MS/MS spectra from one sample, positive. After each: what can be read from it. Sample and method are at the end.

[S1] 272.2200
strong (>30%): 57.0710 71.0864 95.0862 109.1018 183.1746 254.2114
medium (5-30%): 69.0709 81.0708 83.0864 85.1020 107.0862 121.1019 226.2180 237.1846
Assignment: Fragments with one fitting formula: 71.0864 C5H11+, 69.0709 C5H9+, 57.0710 C4H9+. No formula scored well. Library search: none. Observed at 66.1 min.

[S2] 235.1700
strong (>30%): 189.1633 [C14H21+] 193.9297 211.9409 235.1691 [C15H23O2+ precursor]
medium (5-30%): 81.0707 [C6H9+] 93.0704 [C7H9+] 95.0862 [C7H11+] 107.0862 [C8H11+] 119.0861 [C9H11+] 133.1016 [C10H13+] 179.1071 [C11H15O2+] 188.9251 217.1590 [C15H21O+] 217.1953
Assignment: Ion formula C15H23O2+; adduct and structure open. Confidence 1.00. Observed at 66.1 min.

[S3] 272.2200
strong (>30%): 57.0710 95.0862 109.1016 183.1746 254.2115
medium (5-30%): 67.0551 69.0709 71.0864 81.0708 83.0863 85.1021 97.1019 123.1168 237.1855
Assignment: Fragments with one fitting formula: 71.0864 C5H11+, 69.0709 C5H9+, 67.0551 C5H7+, 57.0710 C4H9+. No formula scored well. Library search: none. Observed at 66.1 min.

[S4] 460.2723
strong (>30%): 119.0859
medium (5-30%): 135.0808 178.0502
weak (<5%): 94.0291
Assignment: Tentative formulas, best first: C26H38NO6+ 0.58. Assuming C26H38NO6+: main product ions: 178.0502 C9H8NO3+, 135.0808 C9H11O+, 119.0859 C9H11+, 94.0291 C5H4NO+. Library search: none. Observed at 66.1 min.

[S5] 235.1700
strong (>30%): 133.1012 [C10H13+] 193.9291 211.9408 235.1694 [C15H23O2+ precursor]
medium (5-30%): 81.0710 [C6H9+] 93.0709 [C7H9+] 95.0862 [C7H11+] 107.0864 [C8H11+] 109.1019 [C8H13+] 119.0864 [C9H11+] 161.0972 [C11H13O+] 188.9251 189.1639 [C14H21+] 217.1595 [C15H21O+]
Assignment: Ion formula C15H23O2+; adduct and structure open. Confidence 1.00. Observed at 66.1 min.

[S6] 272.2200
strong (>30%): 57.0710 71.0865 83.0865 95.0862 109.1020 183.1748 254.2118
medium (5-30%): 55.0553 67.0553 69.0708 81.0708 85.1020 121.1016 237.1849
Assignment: Fragments with one fitting formula: 71.0865 C5H11+, 69.0708 C5H9+, 67.0553 C5H7+, 57.0710 C4H9+. No formula scored well. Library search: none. Observed at 66.1 min.

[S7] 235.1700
strong (>30%): 95.0863 [C7H11+] 133.1014 [C10H13+] 189.1646 [C14H21+] 193.9299 211.9408 235.1691 [C15H23O2+ precursor]
medium (5-30%): 81.0708 [C6H9+] 93.0706 [C7H9+] 107.0862 [C8H11+] 109.1020 [C8H13+] 119.0862 [C9H11+] 147.1173 [C11H15+] 188.9254 217.1593 [C15H21O+]
Assignment: Ion formula C15H23O2+; adduct and structure open. Confidence 1.00. Observed at 66.1 min.

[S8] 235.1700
strong (>30%): 95.0862 [C7H11+] 133.1015 [C10H13+] 189.1637 [C14H21+] 193.9305 211.9411 235.1695 [C15H23O2+ precursor]
medium (5-30%): 81.0709 [C6H9+] 107.0860 [C8H11+] 109.1020 [C8H13+] 119.0861 [C9H11+] 121.1019 [C9H13+] 161.0968 [C11H13O+] 188.9254 217.1604 [C15H21O+]
Assignment: Ion formula C15H23O2+; adduct and structure open. Confidence 1.00. Observed at 66.2 min.

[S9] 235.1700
strong (>30%): 133.1013 [C10H13+] 211.9404 235.1691 [C15H23O2+ precursor]
medium (5-30%): 81.0707 [C6H9+] 93.0709 [C7H9+] 95.0862 [C7H11+] 105.0708 [C8H9+] 107.0866 [C8H11+] 119.0860 [C9H11+] 147.1175 [C11H15+] 179.1072 [C11H15O2+] 189.1644 [C14H21+] 193.9297 217.1592 [C15H21O+]
Assignment: Ion formula C15H23O2+; adduct and structure open. Confidence 1.00. Observed at 66.3 min.

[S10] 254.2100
strong (>30%): 198.2216 [C13H28N+] 226.2166 [C14H28NO+]
medium (5-30%): 236.1733 254.2124 [C15H28NO2+ precursor]
weak (<5%): 81.0708 95.0865 [C7H11+] 134.1045 190.1682
Assignment: Ion formula probably C15H28NO2+. Confidence 0.76. Observed at 66.3 min.

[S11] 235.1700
strong (>30%): 133.1015 [C10H13+] 211.9408 235.1692 [C15H23O2+ precursor]
medium (5-30%): 67.0553 [C5H7+] 81.0707 [C6H9+] 91.0548 [C7H7+] 95.0863 [C7H11+] 107.0862 [C8H11+] 119.0859 [C9H11+] 147.1171 [C11H15+] 179.1064 [C11H15O2+] 189.1640 [C14H21+] 193.9304 217.1591 [C15H21O+]
Assignment: Ion formula C15H23O2+; adduct and structure open. Confidence 1.00. Observed at 66.3 min.

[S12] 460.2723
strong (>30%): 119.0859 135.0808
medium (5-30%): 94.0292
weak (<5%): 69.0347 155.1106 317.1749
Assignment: Tentative formulas, best first: C26H38NO6+ 0.68. Assuming C26H38NO6+: fragments: 317.1749 C19H25O4+, 135.0808 C9H11O+, 119.0859 C9H11+, 94.0292 C5H4NO+. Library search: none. Observed at 66.3 min.

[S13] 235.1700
strong (>30%): 133.1018 [C10H13+] 189.1639 [C14H21+] 193.9300 211.9409 235.1694 [C15H23O2+ precursor]
medium (5-30%): 81.0708 [C6H9+] 95.0861 [C7H11+] 107.0861 [C8H11+] 119.0862 [C9H11+] 147.1171 [C11H15+] 161.0962 [C11H13O+] 179.1070 [C11H15O2+] 188.9250 217.1589 [C15H21O+]
Assignment: Ion formula C15H23O2+; adduct and structure open. Confidence 1.00. Observed at 66.3 min.

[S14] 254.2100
strong (>30%): 198.2219 [C13H28N+] 226.2166 [C14H28NO+]
medium (5-30%): 254.2113 [C15H28NO2+ precursor]
weak (<5%): 57.0710 69.0709 190.1675 236.1724
Assignment: Ion formula probably C15H28NO2+. Confidence 0.76. Observed at 66.3 min.

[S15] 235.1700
strong (>30%): 133.1013 [C10H13+] 189.1642 [C14H21+] 193.9299 211.9410 235.1692 [C15H23O2+ precursor]
medium (5-30%): 81.0707 [C6H9+] 93.0708 [C7H9+] 95.0861 [C7H11+] 107.0862 [C8H11+] 119.0861 [C9H11+] 147.1173 [C11H15+] 179.1074 [C11H15O2+] 188.9250 217.1584 [C15H21O+]
Assignment: Ion formula C15H23O2+; adduct and structure open. Confidence 1.00. Observed at 66.4 min.

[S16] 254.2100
strong (>30%): 198.2215 [C13H28N+] 226.2167 [C14H28NO+]
medium (5-30%): 236.1732 254.2115 [C15H28NO2+ precursor]
weak (<5%): 69.0709 [C5H9+] 83.0862 95.0865 182.1909
Assignment: Ion formula probably C15H28NO2+. Confidence 0.76. Observed at 66.4 min.

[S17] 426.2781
strong (>30%): 239.2205 248.2010 [C16H26NO+] 377.2230 [C24H29N2O2+] 394.2495 [C24H32N3O2+]
medium (5-30%): 161.0716 [C9H9N2O+] 192.1384 [C12H18NO+] 219.0764 [C11H11N2O3+] 238.2163 [C15H28NO+] 349.2274 [C23H29N2O+] 408.2633 [C25H34N3O2+] 426.2790 [C25H36N3O3+ precursor]
weak (<5%): 187.0507 [C10H7N2O2+] 211.8903 234.1865
Assignment: Likely formula C25H35N3O3 ([M+H]+, ion C25H36N3O3+). Confidence 0.85. Observed at 66.4 min.

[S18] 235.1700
strong (>30%): 193.9297 211.9415 235.1692 [C15H23O2+ precursor]
medium (5-30%): 57.0709 [C4H9+] 81.0706 [C6H9+] 93.0706 [C7H9+] 95.0863 [C7H11+] 107.0861 [C8H11+] 119.0861 [C9H11+] 133.1017 [C10H13+] 147.1173 [C11H15+] 179.1079 [C11H15O2+] 188.9250 189.1643 [C14H21+]
Assignment: Ion formula C15H23O2+; adduct and structure open. Confidence 1.00. Observed at 66.4 min.

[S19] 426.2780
strong (>30%): 248.2010 [C16H26NO+] 377.2227 [C24H29N2O2+] 394.2495 [C24H32N3O2+]
medium (5-30%): 192.1385 [C12H18NO+] 238.2170 [C15H28NO+] 239.2198 349.2264 [C23H29N2O+] 426.2754 [C25H36N3O3+ precursor]
weak (<5%): 161.0699 219.0764 [C11H11N2O3+]
Assignment: Likely formula C25H35N3O3 ([M+H]+, ion C25H36N3O3+). Confidence 0.87. Observed at 66.4 min.

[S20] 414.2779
strong (>30%): 248.2008 [C16H26NO+]
medium (5-30%): 192.1384 [C12H18NO+] 356.2711 [C22H34N3O+] 357.2541 [C22H33N2O2+] 397.2492 [C24H33N2O3+] 414.2784 [C24H36N3O3+ precursor]
Assignment: Likely formula C24H35N3O3 ([M+H]+, ion C24H36N3O3+). Confidence 0.78. Observed at 66.4 min.

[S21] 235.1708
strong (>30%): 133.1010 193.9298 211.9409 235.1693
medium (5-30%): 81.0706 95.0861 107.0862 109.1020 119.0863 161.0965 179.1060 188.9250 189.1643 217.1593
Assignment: Ion formula C15H23O2+; adduct and structure open. Observed at 66.4 min.

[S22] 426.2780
strong (>30%): 192.1382 [C12H18NO+] 248.2009 [C16H26NO+] 377.2226 [C24H29N2O2+] 394.2501 [C24H32N3O2+]
medium (5-30%): 161.0716 [C9H9N2O+] 177.0660 [C9H9N2O2+] 219.0764 [C11H11N2O3+] 239.2200 349.2277 [C23H29N2O+]
weak (<5%): 408.2645 426.2777 [C25H36N3O3+ precursor]
Assignment: Likely formula C25H35N3O3 ([M+H]+, ion C25H36N3O3+). Confidence 0.87. Observed at 66.4 min.

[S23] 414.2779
strong (>30%): 248.2010 [C16H26NO+]
medium (5-30%): 192.1387 [C12H18NO+] 356.2683 357.2531 [C22H33N2O2+] 397.2499 [C24H33N2O3+] 414.2749 [C24H36N3O3+ precursor]
Assignment: Likely formula C24H35N3O3 ([M+H]+, ion C24H36N3O3+). Confidence 0.78. Observed at 66.4 min.

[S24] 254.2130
strong (>30%): 198.2219 [C13H28N+] 226.2167 [C14H28NO+]
medium (5-30%): 254.2116 [C15H28NO2+ precursor]
weak (<5%): 236.1736
Assignment: Ion formula probably C15H28NO2+. Confidence 0.68. Observed at 66.4 min.

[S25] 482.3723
strong (>30%): 57.0346 [C3H5O+]
medium (5-30%): 59.0501 [C3H7O+] 99.0811 [C6H11O+] 115.0758 [C6H11O2+] 157.1229 [C9H17O2+] 264.2057 288.1103 435.3517
Assignment: Likely formula C24H48O8 ([M+NH4]+, ion C24H52NO8+). Likely class: Organooxygen compounds. Confidence 0.85. Observed at 66.4 min.
Possible structures for C24H48O8 [M+NH4]+ (probability): C=CCOCC(C)OCC(C)OCC(C)OCC(C)OCC(C)OCC(C)OCC(C)O (in silico): 0.22; other: 0.78

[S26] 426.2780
strong (>30%): 248.2010 [C16H26NO+] 377.2221 [C24H29N2O2+] 394.2497 [C24H32N3O2+]
medium (5-30%): 192.1383 [C12H18NO+] 219.0765 [C11H11N2O3+] 349.2265 [C23H29N2O+] 426.2749 [C25H36N3O3+ precursor]
weak (<5%): 408.2673 [C25H34N3O2+]
Assignment: Likely formula C25H35N3O3 ([M+H]+, ion C25H36N3O3+). Confidence 0.89. Observed at 66.5 min.

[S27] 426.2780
strong (>30%): 192.1384 [C12H18NO+] 248.2009 [C16H26NO+] 377.2225 [C24H29N2O2+] 394.2490 [C24H32N3O2+]
medium (5-30%): 219.0769 [C11H11N2O3+] 349.2269 [C23H29N2O+] 426.2765 [C25H36N3O3+ precursor]
weak (<5%): 351.2439 408.2659
Assignment: Likely formula C25H35N3O3 ([M+H]+, ion C25H36N3O3+). Confidence 0.89. Observed at 66.5 min.

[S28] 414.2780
strong (>30%): 248.2011 [C16H26NO+]
medium (5-30%): 192.1386 [C12H18NO+] 356.2696 [C22H34N3O+] 357.2536 [C22H33N2O2+] 397.2499 [C24H33N2O3+] 414.2752 [C24H36N3O3+ precursor]
Assignment: Likely formula C24H35N3O3 ([M+H]+, ion C24H36N3O3+). Confidence 0.78. Observed at 66.5 min.

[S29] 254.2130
strong (>30%): 198.2218 [C13H28N+] 226.2166 [C14H28NO+]
medium (5-30%): 254.2125 [C15H28NO2+ precursor]
weak (<5%): 57.0710 69.0708 84.0451 [C4H6NO+] 95.0863
Assignment: Ion formula probably C15H28NO2+. Confidence 0.68. Observed at 66.5 min.

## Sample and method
Organism or sample type: Streptomyces coelicolor
Mass spectrometer: Diones UltiMate 3000
Preparation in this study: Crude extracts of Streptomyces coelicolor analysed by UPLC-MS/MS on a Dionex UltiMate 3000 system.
Data set: Streptomyces data August 2019
